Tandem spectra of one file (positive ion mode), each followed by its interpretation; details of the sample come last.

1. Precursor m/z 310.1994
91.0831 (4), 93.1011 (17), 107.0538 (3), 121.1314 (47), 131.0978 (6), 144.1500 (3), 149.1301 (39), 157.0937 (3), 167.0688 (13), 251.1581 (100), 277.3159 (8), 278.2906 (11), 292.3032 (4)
Ion formula probably C15H29NNaO4+. Another ion of the same compound would help confirm this. Much of the strong signal is not assigned to this ion. It comes off at 10.5 min.

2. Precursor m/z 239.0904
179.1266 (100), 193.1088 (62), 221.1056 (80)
Ion formula probably C12H15O5+. A better scan would help confirm this. Much of the strong signal is not assigned to this ion. It comes off at 10.2 min.

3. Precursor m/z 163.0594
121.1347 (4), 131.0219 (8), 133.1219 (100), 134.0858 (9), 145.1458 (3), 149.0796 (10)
Ion formula probably C6H11O5+. A better scan would help confirm this. Much of the strong signal is not assigned to this ion. It comes off at 10.5 min.

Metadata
Organism: Homo sapiens
MS platform: LTQ Orbitrap Velos (Thermo Scientific)
Sample: material: maternal plasma
Title: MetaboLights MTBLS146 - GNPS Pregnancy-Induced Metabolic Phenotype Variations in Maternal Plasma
